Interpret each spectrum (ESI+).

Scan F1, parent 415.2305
{81.0701, 2} [C6H9+] {93.0700, 2} [C7H9+] {95.0855, 2} [C7H11+] {107.0856, 3} [C8H11+] {109.1013, 2} [C8H13+] {117.0546, 12} [C5H9O3+] {119.0856, 2} [C9H11+] {121.1011, 2} [C9H13+] {133.1013, 2} [C10H13+] {145.1010, 2} [C11H13+] {159.1170, 2} [C12H15+] {294.2796, 4} {312.2898, 10} {415.2307, 100} [C19H36NaO8+ precursor]
Which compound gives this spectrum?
Ion C19H36NaO8+, likely [M+Na]+ of C19H36O8; structure open. Another ion of the same compound would help confirm this. It comes off at 9.5 min.

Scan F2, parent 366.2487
{81.0700, 7} [C6H9+] {89.0598, 15} [C4H9O2+] {93.0699, 7} [C7H9+] {117.0547, 82} [C5H9O3+] {121.1012, 9} [C9H13+] {139.1118, 16} [C9H15O+] {149.1326, 16} [C11H17+] {151.0966, 8} [C6H15O4+] {167.1431, 11} [C11H19O+] {179.0915, 8} [C7H15O5+] {183.1380, 100} [C11H19O2+] {211.1693, 23} {317.2323, 17} {335.2069, 7} [C16H31O7+]
Best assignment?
Ion C17H36NO7+, likely [M+NH4]+ of C17H32O7; structure open. A better scan would help confirm this. It comes off at 9.5 min.

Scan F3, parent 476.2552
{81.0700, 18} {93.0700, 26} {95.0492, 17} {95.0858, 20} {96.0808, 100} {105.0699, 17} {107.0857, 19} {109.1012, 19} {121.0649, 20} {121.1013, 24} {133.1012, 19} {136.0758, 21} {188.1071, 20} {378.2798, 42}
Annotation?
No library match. No confident formula. Low-mass fragments fit 136.0758 C8H10NO+, 133.1012 C10H13+, 121.1013 C9H13+, 121.0649 C8H9O+, 109.1012 C8H13+, 107.0857 C8H11+, 105.0699 C8H9+, 96.0808 C6H10N+, 95.0858 C7H11+, 95.0492 C6H7O+, 93.0700 C7H9+, 81.0700 C6H9+. It comes off at 9.5 min.

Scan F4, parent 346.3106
{81.0701, 1} {91.0543, 41} [C7H7+] {95.0854, 1} {109.1013, 1} {111.0440, 1} {119.0854, 1} {254.2480, 28} [C16H32NO+] {283.1699, 1} {305.1735, 1} {310.3102, 2} {311.1661, 1} {328.1986, 1} {329.1739, 2} {346.3115, 100} [C23H40NO+ precursor]
What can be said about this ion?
Ion C23H40NO+, likely [M]+ of C23H40NO; structure open. Likely class: Benzene and substituted derivatives. It comes off at 9.6 min.
Structure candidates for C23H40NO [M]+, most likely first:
CC(=O)CCCCCCCCCCCC[N+](C)(C)Cc1ccccc1, p=6%
CCCCCCCCCCCC(=O)CC[N+](C)(C)Cc1ccccc1 (in silico), p=4%
CCCCCCCCC(=O)CCCCC[N+](C)(C)Cc1ccccc1 (in silico), p=3%
other, p=87%

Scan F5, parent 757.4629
{95.0843, 1} {98.0952, 1} {110.0965, 1} {112.1120, 2} [C7H14N+] {230.2479, 3} [C14H32NO+] {248.2009, 3} [C16H26NO+] {308.2222, 1} {643.4094, 2} [C40H55N2O5+] {661.4207, 5} [C40H57N2O6+] {679.4316, 14} [C40H59N2O7+] {697.4421, 32} [C40H61N2O8+] {721.4464, 1} {739.4524, 11} [C42H63N2O9+] {757.4635, 100} [C42H65N2O10+ precursor]
Which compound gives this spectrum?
Ion C42H65N2O10+, likely [M+H]+ of C42H64N2O10; structure open. It comes off at 9.6 min.
Structure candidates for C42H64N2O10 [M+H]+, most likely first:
CNCCNCC1(O)C2OC(=O)C=C2C2C(CC3(O)C2(C)CCC2C3(O)CC3CC(C(C)C4CCCC4)CCC4C(O)CCC2(C=O)C34OC(C)=O)C1O (in silico), p=5%
CNCCNCC1(O)C2OC(=O)C=C2C2C(CC3(OC(C)=O)C2(C)CCC2C3(O)CC3CC(C(C)C4CCCC4)CCC4C(O)CCC2(C=O)C34O)C1O (in silico), p=3%
CNCCNCC1(O)C2OC(=O)C=C2C2C(CC3(O)C2(C)CCC2C3(O)CC3CC(C(C)C4CCCC4)CCC4C(OC(C)=O)CCC2(C=O)C34O)C1O (in silico), p=3%
other, p=89%

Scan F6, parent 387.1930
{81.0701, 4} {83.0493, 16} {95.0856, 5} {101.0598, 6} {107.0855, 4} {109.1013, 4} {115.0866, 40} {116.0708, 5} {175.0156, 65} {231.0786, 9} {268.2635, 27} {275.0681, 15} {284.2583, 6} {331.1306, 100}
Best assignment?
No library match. No confident formula. Losses from the precursor: C4H8 to 331.1306. Low-mass fragments fit 116.0708 C5H10NO2+, 115.0866 C5H11N2O+, 101.0598 C5H9O2+, 83.0493 C5H7O+. It comes off at 9.6 min.

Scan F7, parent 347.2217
{91.0531, 29} {92.0564, 11} {95.0843, 9} {107.0855, 10} [C8H11+] {118.0863, 22} {121.1012, 12} [C9H13+] {161.0960, 11} [C11H13O+] {251.1795, 25} [C19H23+] {255.2513, 19} {269.1895, 21} [C19H25O+] {297.1846, 11} [C20H25O2+] {315.1955, 100} [C20H27O3+] {317.2112, 11} [C20H29O3+] {347.2224, 34} [C21H31O4+ precursor]
What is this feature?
Ion C21H31O4+, likely [M+H]+ of C21H30O4; structure open. It comes off at 9.6 min.

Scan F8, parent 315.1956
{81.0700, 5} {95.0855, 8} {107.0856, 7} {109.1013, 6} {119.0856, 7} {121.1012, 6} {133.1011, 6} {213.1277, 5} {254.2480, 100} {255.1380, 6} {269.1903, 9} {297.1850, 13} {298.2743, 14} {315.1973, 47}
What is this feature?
Composition C20H27O3+; not identified further. It comes off at 9.7 min.

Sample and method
Source given for the study: environmental samples
Acquired on: Q Exactive
Study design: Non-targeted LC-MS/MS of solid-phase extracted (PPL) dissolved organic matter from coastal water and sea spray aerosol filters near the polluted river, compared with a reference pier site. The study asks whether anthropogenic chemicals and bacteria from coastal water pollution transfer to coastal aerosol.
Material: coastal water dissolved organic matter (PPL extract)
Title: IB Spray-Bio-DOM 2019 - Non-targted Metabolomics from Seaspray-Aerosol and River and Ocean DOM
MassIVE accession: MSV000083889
